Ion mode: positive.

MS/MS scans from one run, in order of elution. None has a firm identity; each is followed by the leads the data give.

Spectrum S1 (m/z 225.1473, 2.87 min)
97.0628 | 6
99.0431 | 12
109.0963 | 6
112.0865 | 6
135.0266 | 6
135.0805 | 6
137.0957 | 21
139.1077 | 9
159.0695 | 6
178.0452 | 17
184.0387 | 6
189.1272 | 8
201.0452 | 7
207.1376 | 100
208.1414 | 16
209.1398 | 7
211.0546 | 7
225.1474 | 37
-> Ion C13H21O3+, likely [M+H]+ of C13H20O3; structure open. A better scan would help confirm this.
Peak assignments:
- 99.0431 = C5H7O2+
- 135.0805 = C9H11O+ loss of C4H10O2
- 137.0957 = C9H13O+ loss of C4H8O2
- 189.1272 = C13H17O+ loss of 2 H2O
- 207.1376 = C13H19O2+ loss of H2O
- 225.1474 = C13H21O3+ precursor

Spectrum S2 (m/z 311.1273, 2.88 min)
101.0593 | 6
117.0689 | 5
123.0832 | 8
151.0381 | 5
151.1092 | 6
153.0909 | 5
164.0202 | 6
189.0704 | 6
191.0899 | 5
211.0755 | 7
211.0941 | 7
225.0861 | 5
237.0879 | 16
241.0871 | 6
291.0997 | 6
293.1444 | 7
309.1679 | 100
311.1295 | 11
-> Composition C19H19O4+; not identified further. A better scan would help confirm this. Some main peaks are unassigned, so the spectrum may be mixed.

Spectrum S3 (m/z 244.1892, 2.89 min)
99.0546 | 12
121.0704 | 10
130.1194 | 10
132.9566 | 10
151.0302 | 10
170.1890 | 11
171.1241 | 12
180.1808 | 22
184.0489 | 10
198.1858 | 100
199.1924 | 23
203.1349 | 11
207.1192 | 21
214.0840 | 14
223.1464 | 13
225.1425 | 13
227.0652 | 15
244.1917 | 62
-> Losses from the precursor: C2H2O3 to 170.1890. Formula: undetermined. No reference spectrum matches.

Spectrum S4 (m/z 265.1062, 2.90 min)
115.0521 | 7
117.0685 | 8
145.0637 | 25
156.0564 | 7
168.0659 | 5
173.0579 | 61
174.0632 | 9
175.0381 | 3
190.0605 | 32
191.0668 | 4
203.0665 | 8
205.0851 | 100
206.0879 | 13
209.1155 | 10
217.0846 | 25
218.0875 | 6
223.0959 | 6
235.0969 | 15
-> Composition C14H17O5+; not identified further. A better scan would help confirm this.
Peak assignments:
- 145.0637 = C10H9O+
- 205.0851 = C12H13O3+ loss of C2H4O2
- 217.0846 = C13H13O3+ loss of CH4O2
- 223.0959 = C12H15O4+ loss of C2H2O
- 235.0969 = C13H15O4+ loss of CH2O

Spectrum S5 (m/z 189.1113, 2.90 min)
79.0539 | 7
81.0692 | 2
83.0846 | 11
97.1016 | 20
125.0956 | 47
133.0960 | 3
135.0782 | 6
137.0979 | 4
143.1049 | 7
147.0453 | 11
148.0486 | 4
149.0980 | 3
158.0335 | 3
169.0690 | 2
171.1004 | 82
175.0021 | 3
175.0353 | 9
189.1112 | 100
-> Ion C9H17O4+, likely [M+H]+ of C9H16O4; structure open. A better scan would help confirm this.
Peak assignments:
- 79.0539 = C6H7+
- 83.0846 = C6H11+
- 97.1016 = C7H13+ loss of C2H4O4
- 125.0956 = C8H13O+ loss of CH2O2 + H2O
- 171.1004 = C9H15O3+ loss of H2O
- 189.1112 = C9H17O4+ precursor
Ranked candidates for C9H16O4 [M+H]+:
- Azelaic acid, O=C(O)CCCCCCCC(=O)O 44%
- other 56%

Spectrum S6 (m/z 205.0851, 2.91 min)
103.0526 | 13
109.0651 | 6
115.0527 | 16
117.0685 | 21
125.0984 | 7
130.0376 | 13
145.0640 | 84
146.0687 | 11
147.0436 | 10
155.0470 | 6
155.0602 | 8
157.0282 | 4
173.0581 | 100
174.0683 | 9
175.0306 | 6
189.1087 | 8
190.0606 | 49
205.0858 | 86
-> Composition C12H13O3+; not identified further. A better scan would help confirm this.

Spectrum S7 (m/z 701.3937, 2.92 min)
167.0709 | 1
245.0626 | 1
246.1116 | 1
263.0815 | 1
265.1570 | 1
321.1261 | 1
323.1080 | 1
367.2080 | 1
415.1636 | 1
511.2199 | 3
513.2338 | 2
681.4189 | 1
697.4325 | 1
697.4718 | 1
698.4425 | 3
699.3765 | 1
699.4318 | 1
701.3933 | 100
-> Best ion formula, uncertain: C30H62NaO16+. This ion alone may not settle the call.

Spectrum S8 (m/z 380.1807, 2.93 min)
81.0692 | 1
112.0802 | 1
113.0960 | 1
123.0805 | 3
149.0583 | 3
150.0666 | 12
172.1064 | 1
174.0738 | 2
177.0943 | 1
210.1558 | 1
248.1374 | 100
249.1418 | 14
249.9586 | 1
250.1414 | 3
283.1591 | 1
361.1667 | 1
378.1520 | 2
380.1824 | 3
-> Composition C18H26N3O6+; not identified further.

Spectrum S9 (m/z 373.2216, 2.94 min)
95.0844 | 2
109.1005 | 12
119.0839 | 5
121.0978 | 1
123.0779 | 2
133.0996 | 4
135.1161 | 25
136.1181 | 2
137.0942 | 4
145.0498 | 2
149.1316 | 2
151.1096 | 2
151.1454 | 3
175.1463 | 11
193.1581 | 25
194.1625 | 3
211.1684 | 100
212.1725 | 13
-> Tentatively CC1=C(CCC(C)OC2OC(CO)C(O)C(O)C2O)C(C)(C)CC(=O)C1 or a related isomer (C19H32O7, [M+H]+).
Peak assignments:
- 109.1005 = C8H13+
- 135.1161 = C10H15+
- 193.1581 = C13H21O+
- 211.1684 = C13H23O2+
Ranked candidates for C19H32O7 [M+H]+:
- CC1=C(CCC(C)OC2OC(CO)C(O)C(O)C2O)C(C)(C)CC(=O)C1 56%
- other 44%

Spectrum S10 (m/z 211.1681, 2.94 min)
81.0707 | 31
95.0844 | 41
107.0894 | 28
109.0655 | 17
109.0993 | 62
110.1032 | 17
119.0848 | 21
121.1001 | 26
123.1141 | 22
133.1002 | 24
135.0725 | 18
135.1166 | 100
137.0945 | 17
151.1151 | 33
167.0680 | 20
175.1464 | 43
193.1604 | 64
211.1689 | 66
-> Composition C13H23O2+; not identified further. A better scan would help confirm this.

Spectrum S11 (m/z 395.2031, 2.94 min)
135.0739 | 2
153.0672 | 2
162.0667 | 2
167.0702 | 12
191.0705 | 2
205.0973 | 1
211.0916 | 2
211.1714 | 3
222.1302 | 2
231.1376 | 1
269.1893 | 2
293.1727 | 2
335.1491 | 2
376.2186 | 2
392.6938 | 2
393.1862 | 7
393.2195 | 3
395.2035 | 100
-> Composition C19H32NaO7+; not identified further. This ion alone may not settle the call.

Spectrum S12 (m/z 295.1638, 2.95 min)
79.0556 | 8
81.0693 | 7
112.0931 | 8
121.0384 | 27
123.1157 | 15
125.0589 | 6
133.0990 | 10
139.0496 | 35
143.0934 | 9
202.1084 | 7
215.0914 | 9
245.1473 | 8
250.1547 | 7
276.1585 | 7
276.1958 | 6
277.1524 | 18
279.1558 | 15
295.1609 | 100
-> Losses from the precursor: H2O to 277.1524. Low-mass fragments fit 139.0496 C6H7N2O2+, 81.0693 C6H9+. Formula: undetermined. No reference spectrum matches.

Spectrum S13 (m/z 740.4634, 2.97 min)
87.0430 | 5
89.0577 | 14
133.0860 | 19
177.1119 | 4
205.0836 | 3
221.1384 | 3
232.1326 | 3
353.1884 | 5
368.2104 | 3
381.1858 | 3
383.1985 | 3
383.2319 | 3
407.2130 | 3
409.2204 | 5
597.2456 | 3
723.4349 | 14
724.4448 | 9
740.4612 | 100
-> Tentatively HO-PEG16-OH, OCCOCCOCCOCCOCCOCCOCCOCCOCCOCCOCCOCCOCCOCCOCCOCCO (C32H66O17, [M+NH4]+).

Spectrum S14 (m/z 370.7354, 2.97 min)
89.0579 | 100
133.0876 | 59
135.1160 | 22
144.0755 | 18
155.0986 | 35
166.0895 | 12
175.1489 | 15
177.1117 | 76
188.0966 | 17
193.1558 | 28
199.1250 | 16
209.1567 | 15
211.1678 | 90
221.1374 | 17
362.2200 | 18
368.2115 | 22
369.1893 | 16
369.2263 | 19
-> Low-mass fragments fit 135.1160 C10H15+. Formula: undetermined. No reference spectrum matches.

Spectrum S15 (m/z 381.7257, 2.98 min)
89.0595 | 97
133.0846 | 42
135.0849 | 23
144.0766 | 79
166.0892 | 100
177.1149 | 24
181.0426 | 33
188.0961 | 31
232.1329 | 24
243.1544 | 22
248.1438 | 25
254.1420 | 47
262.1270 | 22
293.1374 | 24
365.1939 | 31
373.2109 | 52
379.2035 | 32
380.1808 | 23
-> Low-mass fragments fit 144.0766 C5H10N3O2+, 89.0595 C4H9O2+. Often a marker: 89.0595 (polyethylene glycol unit); isomers are possible. Formula: undetermined. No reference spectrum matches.

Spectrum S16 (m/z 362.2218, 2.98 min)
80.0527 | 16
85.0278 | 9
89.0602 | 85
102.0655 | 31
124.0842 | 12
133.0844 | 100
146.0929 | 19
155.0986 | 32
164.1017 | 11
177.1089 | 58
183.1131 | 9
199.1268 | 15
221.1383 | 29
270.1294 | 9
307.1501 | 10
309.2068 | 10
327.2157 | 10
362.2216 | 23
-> Low-mass fragments fit 102.0655 C3H8N3O+, 89.0602 C4H9O2+, 85.0278 C4H5O2+. Often a marker: 89.0602 (polyethylene glycol unit); isomers are possible. Formula: undetermined. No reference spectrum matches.

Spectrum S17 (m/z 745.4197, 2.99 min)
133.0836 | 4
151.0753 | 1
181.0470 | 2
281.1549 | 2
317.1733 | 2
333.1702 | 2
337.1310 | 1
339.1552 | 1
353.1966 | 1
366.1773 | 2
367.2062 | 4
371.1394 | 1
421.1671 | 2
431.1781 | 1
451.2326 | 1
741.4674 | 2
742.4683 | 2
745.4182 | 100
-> Best ion formula, uncertain: C32H66NaO17+. A better scan would help confirm this.

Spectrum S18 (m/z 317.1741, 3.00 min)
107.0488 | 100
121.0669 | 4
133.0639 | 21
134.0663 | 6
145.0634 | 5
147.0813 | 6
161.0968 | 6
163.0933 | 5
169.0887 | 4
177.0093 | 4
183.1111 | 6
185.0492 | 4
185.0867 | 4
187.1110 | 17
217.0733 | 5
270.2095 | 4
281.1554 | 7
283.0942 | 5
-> Ion C19H25O4+, likely [M+H]+ of C19H24O4; structure open.
Peak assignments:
- 107.0488 = C7H7O+
- 133.0639 = C9H9O+
- 187.1110 = C13H15O+

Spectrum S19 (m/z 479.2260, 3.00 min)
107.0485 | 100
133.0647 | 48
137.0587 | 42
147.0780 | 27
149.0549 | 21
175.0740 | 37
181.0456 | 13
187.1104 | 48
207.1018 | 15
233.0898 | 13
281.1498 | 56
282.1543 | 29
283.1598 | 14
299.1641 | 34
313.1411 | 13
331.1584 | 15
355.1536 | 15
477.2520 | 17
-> Composition C25H35O9+; not identified further. A better scan would help confirm this.

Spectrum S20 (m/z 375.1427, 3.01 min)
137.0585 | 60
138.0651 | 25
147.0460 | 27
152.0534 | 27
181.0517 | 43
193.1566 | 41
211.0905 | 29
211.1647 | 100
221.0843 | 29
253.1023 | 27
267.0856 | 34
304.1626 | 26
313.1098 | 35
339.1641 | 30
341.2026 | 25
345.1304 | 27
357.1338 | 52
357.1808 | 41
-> Best ion formula, uncertain: C20H23O7+. A better scan would help confirm this. Some main peaks are unassigned, so the spectrum may be mixed.

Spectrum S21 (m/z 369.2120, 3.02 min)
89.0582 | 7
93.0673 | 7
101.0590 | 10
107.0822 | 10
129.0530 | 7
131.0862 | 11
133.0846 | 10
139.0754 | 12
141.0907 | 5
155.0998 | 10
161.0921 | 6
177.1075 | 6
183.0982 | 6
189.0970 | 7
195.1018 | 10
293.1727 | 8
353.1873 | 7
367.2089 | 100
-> Low-mass fragments fit 161.0921 C6H13N2O3+, 141.0907 C8H13O2+, 139.0754 C8H11O2+. Formula: undetermined. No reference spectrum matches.

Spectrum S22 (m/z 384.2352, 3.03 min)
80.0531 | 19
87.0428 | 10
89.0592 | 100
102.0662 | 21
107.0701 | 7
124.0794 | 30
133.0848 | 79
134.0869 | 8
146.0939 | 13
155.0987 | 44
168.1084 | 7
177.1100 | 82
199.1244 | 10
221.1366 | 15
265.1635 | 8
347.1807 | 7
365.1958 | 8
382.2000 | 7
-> Low-mass fragments fit 107.0701 C4H11O3+, 102.0662 C3H8N3O+, 89.0592 C4H9O2+. Often a marker: 89.0592 (polyethylene glycol unit); isomers are possible. Formula: undetermined. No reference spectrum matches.

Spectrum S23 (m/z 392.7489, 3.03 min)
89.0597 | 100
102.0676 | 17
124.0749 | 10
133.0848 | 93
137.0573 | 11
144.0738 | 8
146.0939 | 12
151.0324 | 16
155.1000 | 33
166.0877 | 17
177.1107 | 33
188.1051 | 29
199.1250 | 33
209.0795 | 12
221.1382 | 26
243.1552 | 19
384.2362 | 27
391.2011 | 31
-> Low-mass fragments fit 89.0597 C4H9O2+. Often a marker: 89.0597 (polyethylene glycol unit); isomers are possible. Formula: undetermined. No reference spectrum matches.

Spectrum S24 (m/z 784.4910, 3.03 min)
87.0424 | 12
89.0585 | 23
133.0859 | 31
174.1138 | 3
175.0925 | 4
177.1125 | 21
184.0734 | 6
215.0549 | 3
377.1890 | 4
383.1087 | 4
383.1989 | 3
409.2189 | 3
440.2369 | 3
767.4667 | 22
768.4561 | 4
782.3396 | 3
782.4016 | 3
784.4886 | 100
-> Best ion formula, uncertain: C34H74NO18+. A better scan would help confirm this.

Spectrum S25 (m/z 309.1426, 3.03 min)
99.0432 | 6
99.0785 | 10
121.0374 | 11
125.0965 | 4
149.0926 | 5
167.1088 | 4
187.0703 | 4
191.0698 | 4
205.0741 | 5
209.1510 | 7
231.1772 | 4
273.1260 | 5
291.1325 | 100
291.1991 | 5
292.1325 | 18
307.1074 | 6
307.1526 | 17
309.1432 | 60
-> Ion C15H21N2O5+, likely [M+H]+ of C15H20N2O5; structure open.
Peak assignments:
- 99.0432 = C5H7O2+
- 125.0965 = C8H13O+
- 149.0926 = C5H13N2O3+
- 291.1325 = C15H19N2O4+ loss of H2O
- 309.1432 = C15H21N2O5+ precursor
